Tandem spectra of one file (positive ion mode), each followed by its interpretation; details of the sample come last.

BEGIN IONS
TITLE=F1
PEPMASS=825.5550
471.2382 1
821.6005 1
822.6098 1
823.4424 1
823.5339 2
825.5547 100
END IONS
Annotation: Tentative composition C40H82NaO15+. This ion alone may not settle the call. It comes off at 379 s.

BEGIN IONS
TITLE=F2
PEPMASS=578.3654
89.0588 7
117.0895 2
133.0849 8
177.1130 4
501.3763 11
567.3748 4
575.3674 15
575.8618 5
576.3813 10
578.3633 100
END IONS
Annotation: Low-mass fragments fit 89.0588 C4H9O2+. Often a marker: 89.0588 (polyethylene glycol unit); isomers are possible. It comes off at 379 s.

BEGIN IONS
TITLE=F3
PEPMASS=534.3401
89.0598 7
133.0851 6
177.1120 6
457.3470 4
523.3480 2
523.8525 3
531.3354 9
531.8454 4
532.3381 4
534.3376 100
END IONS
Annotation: Low-mass fragments fit 89.0598 C4H9O2+. Often a marker: 89.0598 (polyethylene glycol unit); isomers are possible. It comes off at 379 s.

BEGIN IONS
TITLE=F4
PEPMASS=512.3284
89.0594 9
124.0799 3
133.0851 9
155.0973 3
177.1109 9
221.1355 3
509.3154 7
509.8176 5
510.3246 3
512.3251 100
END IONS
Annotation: Low-mass fragments fit 89.0594 C4H9O2+. Often a marker: 89.0594 (polyethylene glycol unit); isomers are possible. It comes off at 380 s.

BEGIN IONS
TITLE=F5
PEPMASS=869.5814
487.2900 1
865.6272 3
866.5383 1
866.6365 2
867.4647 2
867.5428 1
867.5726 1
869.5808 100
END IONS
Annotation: Tentative composition C42H86NaO16+. This ion alone may not settle the call. It comes off at 380 s.

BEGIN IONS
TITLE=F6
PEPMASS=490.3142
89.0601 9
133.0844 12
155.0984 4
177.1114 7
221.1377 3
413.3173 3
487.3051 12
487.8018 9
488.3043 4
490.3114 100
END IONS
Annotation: Low-mass fragments fit 89.0601 C4H9O2+. Often a marker: 89.0601 (polyethylene glycol unit); isomers are possible. It comes off at 380 s.

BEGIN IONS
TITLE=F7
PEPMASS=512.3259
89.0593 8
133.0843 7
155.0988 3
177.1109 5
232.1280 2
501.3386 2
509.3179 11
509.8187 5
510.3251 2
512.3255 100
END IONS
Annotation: Low-mass fragments fit 89.0593 C4H9O2+. Often a marker: 89.0593 (polyethylene glycol unit); isomers are possible. It comes off at 380 s.

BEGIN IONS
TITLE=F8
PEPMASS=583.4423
85.1015 9 C6H13+
89.0596 58 C4H9O2+
133.0853 72 C6H13O3+
177.1117 49 C8H17O4+
221.1376 16 C10H21O5+
257.2475 28 C16H33O2+
265.1642 9 C12H25O6+
301.2738 23 C18H37O3+
415.2533 21 C18H39O10+ (C12H24 lost)
583.4422 100 precursor
END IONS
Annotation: Tentatively Polidocanol, CCCCCCCCCCCCOCCOCCOCCOCCOCCOCCOCCOCCOCCO or a related isomer (C30H62O10, [M+H]+). Class: Organooxygen compounds. Estimated probability 0.58. It comes off at 386 s.
Ranked candidates for C30H62O10 [M+H]+: Polidocanol, CCCCCCCCCCCCOCCOCCOCCOCCOCCOCCOCCOCCOCCO (58%) | something else (42%)

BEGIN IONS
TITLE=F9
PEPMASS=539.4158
89.0595 83 C4H9O2+
133.0855 94 C6H13O3+
169.1950 15 C12H25+
177.1115 52 C8H17O4+
213.2206 13 C14H29O+
221.1384 19 C10H21O5+
257.2474 31 C16H33O2+
301.2740 22 C18H37O3+
371.2258 29 C16H35O9+ (C12H24 lost)
539.4155 100 precursor
END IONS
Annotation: Tentatively Octaethylene glycol monododecyl ether, CCCCCCCCCCCCOCCOCCOCCOCCOCCOCCOCCOCCO or a related isomer (C28H58O9, [M+H]+). Class: Organooxygen compounds. Estimated probability 0.51. It comes off at 386 s.
Ranked candidates for C28H58O9 [M+H]+: Octaethylene glycol monododecyl ether, CCCCCCCCCCCCOCCOCCOCCOCCOCCOCCOCCOCCO (51%) | something else (49%)

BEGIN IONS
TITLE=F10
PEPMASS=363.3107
85.1014 12 C6H13+
89.0594 82
107.0696 9 C4H11O3+
133.0849 49
151.0961 10 C6H15O4+
169.1948 9 C12H25+ (C8H18O5 lost)
177.1127 17
195.1223 78 C8H19O5+ (C12H24 lost)
196.1252 7
363.3102 100 precursor
END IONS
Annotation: Tentatively 3,6,9,12-Tetraoxatetracosan-1-ol, CCCCCCCCCCCCOCCOCCOCCOCCO or a related isomer (C20H42O5, [M+H]+). Class: Organooxygen compounds. Estimated probability 0.58. It comes off at 390 s.
Ranked candidates for C20H42O5 [M+H]+: 3,6,9,12-Tetraoxatetracosan-1-ol, CCCCCCCCCCCCOCCOCCOCCOCCO (41%) | something else (59%)

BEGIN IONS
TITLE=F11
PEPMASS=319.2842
85.1009 14 C6H13+
89.0593 98
90.0646 8
97.1001 9 C7H13+
99.1163 10 C7H15+
107.0710 12 C4H11O3+
133.0858 31
151.0972 100
152.1009 15
319.2849 21 precursor
END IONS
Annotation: Likely formula C18H38O4 ([M+H]+, ion C18H39O4+). A better scan would help confirm this. Estimated probability 0.78. It comes off at 391 s.

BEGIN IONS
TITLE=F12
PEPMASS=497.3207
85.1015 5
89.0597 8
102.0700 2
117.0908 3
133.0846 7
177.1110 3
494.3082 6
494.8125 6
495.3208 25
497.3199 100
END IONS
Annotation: Low-mass fragments fit 117.0908 C6H13O2+, 89.0597 C4H9O2+, 85.1015 C6H13+. Often a marker: 89.0597 (polyethylene glycol unit); isomers are possible. It comes off at 393 s.

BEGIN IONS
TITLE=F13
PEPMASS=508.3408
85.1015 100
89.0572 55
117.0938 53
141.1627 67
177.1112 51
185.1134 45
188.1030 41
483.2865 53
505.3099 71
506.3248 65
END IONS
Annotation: Low-mass fragments fit 85.1015 C6H13+. It comes off at 394 s.

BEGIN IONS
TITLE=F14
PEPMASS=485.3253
89.0596 5
115.0759 9 C6H11O2+
193.1269 10
369.3145 9 C26H41O+ (C4H4O4 lost)
411.3239 13 C28H43O2+ (C2H2O3 lost)
412.3298 8
439.3206 34 C29H43O3+ (CH2O2 lost)
440.3187 13
482.2968 5
485.3259 100 precursor
END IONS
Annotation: Likely formula C30H44O5 ([M+H]+, ion C30H45O5+). Estimated probability 0.76. It comes off at 394 s.

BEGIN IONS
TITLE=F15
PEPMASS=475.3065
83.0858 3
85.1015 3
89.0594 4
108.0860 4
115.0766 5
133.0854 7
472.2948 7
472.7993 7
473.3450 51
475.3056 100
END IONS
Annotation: Low-mass fragments fit 89.0594 C4H9O2+, 85.1015 C6H13+, 83.0858 C6H11+. It comes off at 394 s.

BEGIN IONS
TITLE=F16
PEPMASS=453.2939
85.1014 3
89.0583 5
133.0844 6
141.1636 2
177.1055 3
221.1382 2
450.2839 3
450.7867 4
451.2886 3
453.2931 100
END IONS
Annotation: Low-mass fragments fit 141.1636 C10H21+, 85.1014 C6H13+. It comes off at 395 s.

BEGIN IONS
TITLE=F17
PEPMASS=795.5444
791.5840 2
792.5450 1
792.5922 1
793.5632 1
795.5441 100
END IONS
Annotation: Tentative composition C39H80NaO14+. This ion alone may not settle the call. It comes off at 397 s.

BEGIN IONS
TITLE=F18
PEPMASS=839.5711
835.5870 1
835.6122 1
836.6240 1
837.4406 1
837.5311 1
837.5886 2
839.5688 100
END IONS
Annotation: Tentative composition C41H84NaO15+. This ion alone may not settle the call. It comes off at 397 s.

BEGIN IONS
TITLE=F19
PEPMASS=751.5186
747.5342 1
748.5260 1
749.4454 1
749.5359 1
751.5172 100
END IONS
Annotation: Tentative composition C37H76NaO13+. This ion alone may not settle the call. It comes off at 397 s.

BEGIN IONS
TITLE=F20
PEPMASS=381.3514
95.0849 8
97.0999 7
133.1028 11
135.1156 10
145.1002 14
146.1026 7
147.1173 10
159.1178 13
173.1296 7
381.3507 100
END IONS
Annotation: Composition C28H45+; not identified further. A better scan would help confirm this. It comes off at 399 s.

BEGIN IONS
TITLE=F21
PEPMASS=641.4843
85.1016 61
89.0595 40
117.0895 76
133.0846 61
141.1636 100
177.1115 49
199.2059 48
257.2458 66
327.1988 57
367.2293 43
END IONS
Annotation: Tentative composition C33H69O11+. A better scan would help confirm this. It comes off at 400 s.

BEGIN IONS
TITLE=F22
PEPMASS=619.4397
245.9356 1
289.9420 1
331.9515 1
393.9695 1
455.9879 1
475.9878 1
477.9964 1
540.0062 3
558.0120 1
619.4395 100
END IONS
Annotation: Composition C31H64NaO10+; not identified further. This ion alone may not settle the call. It comes off at 400 s.

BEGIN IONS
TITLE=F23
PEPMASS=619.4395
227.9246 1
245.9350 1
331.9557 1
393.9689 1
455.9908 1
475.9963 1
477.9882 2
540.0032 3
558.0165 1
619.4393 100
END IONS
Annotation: Composition C31H64NaO10+; not identified further. This ion alone may not settle the call. It comes off at 401 s.

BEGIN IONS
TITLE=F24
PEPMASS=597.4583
85.1001 51 C6H13+
89.0587 37 C4H9O2+
117.0910 40 C6H13O2+
133.0847 53 C6H13O3+
141.1630 100 C10H21+
177.1113 45 C8H17O4+
199.2048 32 C13H27O+
257.2461 64 C16H33O2+
283.1761 28
323.2080 32
END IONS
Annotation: Likely CCCCCCCCCCOCC(C)OCC(C)OCC(C)OCCOCCOCCOCCOCCOCCO or a close isomer (C31H64O10, [M+H]+). Class: Organooxygen compounds. Estimated probability 0.71. It comes off at 401 s.
Ranked candidates for C31H64O10 [M+H]+: CCCCCCCCCCOCC(C)OCC(C)OCC(C)OCCOCCOCCOCCOCCOCCO (71%) | something else (29%)

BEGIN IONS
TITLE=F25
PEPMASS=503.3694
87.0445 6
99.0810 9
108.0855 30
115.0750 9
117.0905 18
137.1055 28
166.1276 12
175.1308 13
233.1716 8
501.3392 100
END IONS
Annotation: Low-mass fragments fit 115.0750 C6H11O2+, 99.0810 C6H11O+, 87.0445 C4H7O2+. It comes off at 401 s.

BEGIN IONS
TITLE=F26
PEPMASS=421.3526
85.1007 49 C6H13+
89.0600 11
99.1172 21 C7H15+
101.0952 9 C6H13O+
117.0911 36 C6H13O2+
141.1633 100 C10H21+
147.1024 11
199.2038 30
257.2456 14
421.3518 22 precursor
END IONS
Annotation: Likely formula C23H48O6 ([M+H]+, ion C23H49O6+). Estimated probability 0.81. It comes off at 405 s.
Ranked candidates for C23H48O6 [M+H]+: CCCCCCCCCCOCC(C)OCC(C)OCC(C)OCCOCCO (in silico) (10%) | something else (90%)

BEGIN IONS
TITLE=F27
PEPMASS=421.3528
85.1020 100 C6H13+
89.0584 23
99.1167 20 C7H15+
117.0905 41 C6H13O2+
141.1629 100 C10H21+
147.1031 17
199.2054 36 C13H27O+
205.1395 15
281.1966 17 C13H29O6+ (C10H20 lost)
421.3502 36 precursor
END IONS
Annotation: Likely formula C23H48O6 ([M+H]+, ion C23H49O6+). A better scan would help confirm this. Estimated probability 0.71. It comes off at 405 s.

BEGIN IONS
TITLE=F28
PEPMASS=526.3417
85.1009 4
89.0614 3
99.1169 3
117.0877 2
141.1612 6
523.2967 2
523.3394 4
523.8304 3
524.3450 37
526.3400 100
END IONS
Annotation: Low-mass fragments fit 99.1169 C7H15+, 85.1009 C6H13+. It comes off at 408 s.

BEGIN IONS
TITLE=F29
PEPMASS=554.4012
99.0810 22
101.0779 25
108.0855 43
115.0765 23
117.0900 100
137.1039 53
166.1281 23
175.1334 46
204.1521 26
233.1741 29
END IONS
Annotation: Low-mass fragments fit 99.0810 C6H11O+. It comes off at 409 s.

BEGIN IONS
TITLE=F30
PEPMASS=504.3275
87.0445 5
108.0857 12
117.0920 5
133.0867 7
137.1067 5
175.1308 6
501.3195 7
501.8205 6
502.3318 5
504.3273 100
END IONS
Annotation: Low-mass fragments fit 137.1067 C8H13N2+, 87.0445 C4H7O2+. It comes off at 409 s.

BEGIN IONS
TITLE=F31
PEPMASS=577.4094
108.0821 2
117.0907 4
137.1067 3
175.1312 3
397.3461 100 C28H45O+ (C6H12O6 lost)
398.3503 33
399.3530 6
415.3541 7
575.3493 2
575.4095 10
END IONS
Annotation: Tentative composition C34H57O7+. A better scan would help confirm this. Estimated probability 0.81. It comes off at 410 s.
Ranked candidates for C34H56O7 [M+H]+: CC1CCC2(CC3CC4C5CCC6CC(OC7OC(CO)C(O)C(O)C7O)CCC6(C)C5CCC4(C)C3C2C)OC1 (10%) | CC(C)C(C)CCC(C)C1CCC2C3CC=C4CC(OC5OC(CO)C(O)C(O)C5O)CCC4(C)C3C(=O)CC12C (9%) | something else (81%)

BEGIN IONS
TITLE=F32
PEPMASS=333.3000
85.1012 96 C6H13+
89.0590 19
99.1168 35 C7H15+
117.0910 72 C6H13O2+
118.0922 11
141.1633 100 C10H21+ (C9H20O4 lost)
142.1659 21
151.0939 18
199.2016 22
333.2950 13
END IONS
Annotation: Likely formula C19H40O4 ([M+H]+, ion C19H41O4+). Estimated probability 0.85. It comes off at 411 s.

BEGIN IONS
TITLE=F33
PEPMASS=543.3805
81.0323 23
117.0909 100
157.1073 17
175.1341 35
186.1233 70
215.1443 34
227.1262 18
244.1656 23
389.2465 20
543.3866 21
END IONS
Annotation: Low-mass fragments fit 117.0909 C6H13O2+. It comes off at 412 s.

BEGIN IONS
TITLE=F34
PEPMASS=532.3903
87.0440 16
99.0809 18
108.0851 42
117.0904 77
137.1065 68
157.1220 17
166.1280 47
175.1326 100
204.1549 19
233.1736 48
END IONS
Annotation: Low-mass fragments fit 157.1220 C9H17O2+, 137.1065 C8H13N2+, 99.0809 C6H11O+, 87.0440 C4H7O2+. It comes off at 412 s.
